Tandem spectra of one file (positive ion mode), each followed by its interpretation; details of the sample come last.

MsmsSpectrum(title="F1", prec_mz=399.3574, mz=[130.0461, 154.0522, 172.1273, 177.0460, 272.9396, 282.8846, 284.2505, 296.2958, 297.2968, 309.1880, 379.3115, 380.3145, 381.3141, 397.3282], RelativeIntensity=[4, 5, 3, 4, 3, 4, 4, 100, 25, 4, 44, 16, 7, 6], annotation=["", "", "", "", "", "", "", "C19H38NO+", "", "", "", "", "", ""])
Likely pendecamaine, CCCCCCCCCCCCCCCC(=O)NCCC[N+](C)(C)CC(=O)[O-] or a close isomer (C23H46N2O3, [M+H]+). Likely class: Carboxylic acids and derivatives. tR 387 s.
Ranked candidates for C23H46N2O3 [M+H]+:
pendecamaine, CCCCCCCCCCCCCCCC(=O)NCCC[N+](C)(C)CC(=O)[O-] (0.76)
not listed (0.24)

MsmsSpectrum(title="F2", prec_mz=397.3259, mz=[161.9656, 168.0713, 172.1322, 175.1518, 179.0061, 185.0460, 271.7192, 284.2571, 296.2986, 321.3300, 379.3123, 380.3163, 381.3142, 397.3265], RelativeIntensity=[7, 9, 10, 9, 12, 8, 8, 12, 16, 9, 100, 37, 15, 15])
Neutral losses: H2O to 379.3123. Formula candidates: C26H41N2O+ (score 0.22, explains 34%). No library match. tR 386 s.

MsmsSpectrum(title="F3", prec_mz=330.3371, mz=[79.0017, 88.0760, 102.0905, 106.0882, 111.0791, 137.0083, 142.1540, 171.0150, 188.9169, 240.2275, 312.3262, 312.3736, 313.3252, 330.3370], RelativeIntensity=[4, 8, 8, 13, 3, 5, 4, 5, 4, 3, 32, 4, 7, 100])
Tentative composition C20H44NO2+. tR 388 s.

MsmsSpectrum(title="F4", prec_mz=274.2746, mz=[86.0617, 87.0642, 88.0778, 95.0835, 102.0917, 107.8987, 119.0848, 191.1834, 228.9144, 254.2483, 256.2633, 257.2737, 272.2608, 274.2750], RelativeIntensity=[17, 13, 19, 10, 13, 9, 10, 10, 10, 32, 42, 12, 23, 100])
Tentative composition C16H36NO2+. tR 326 s.

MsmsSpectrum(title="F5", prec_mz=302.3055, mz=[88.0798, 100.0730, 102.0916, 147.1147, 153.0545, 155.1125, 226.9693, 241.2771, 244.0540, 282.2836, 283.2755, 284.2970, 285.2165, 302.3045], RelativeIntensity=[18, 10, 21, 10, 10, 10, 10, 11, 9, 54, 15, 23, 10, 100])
Tentative composition C18H40NO2+. tR 361 s.

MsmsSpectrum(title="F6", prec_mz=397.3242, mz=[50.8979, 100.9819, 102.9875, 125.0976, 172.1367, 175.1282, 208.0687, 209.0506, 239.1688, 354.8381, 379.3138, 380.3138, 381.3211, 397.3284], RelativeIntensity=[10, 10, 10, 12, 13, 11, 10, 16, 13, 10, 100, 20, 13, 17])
Neutral losses: H2O to 379.3138. Small ions: 125.0976 C8H13O+. Formula candidates: C24H46O2P+ (score 0.10, explains 33%). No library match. tR 354 s.

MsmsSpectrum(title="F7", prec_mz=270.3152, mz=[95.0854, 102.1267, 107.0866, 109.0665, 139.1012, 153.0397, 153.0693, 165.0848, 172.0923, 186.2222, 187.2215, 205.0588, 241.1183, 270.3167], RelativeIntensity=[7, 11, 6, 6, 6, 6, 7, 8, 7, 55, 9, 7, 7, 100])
Ion formula C18H40N+; adduct and structure open. tR 366 s.

MsmsSpectrum(title="F8", prec_mz=246.2435, mz=[67.0697, 88.0758, 89.0809, 102.0909, 106.0863, 116.9522, 124.0839, 136.9223, 175.0046, 184.2059, 202.2159, 228.2322, 229.2324, 246.2430], RelativeIntensity=[5, 21, 5, 12, 16, 5, 6, 4, 6, 5, 6, 42, 13, 100], annotation=["", "C4H10NO+", "", "C5H12NO+", "C4H12NO2+", "", "", "", "", "C12H26N+", "C12H28NO+", "C14H30NO+", "", "precursor"])
Tentative composition C14H32NO2+. tR 270 s.
Ranked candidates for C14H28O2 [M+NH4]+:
Myristic acid, CCCCCCCCCCCCCC(=O)O (0.30)
not listed (0.70)

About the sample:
Acquired on: maXis
This injection: method: C18 RP-UHPLC, positive mode, maXis Impact; run type: blank
Study: Breast Milk metabolomics - Solvent Screen - take 2
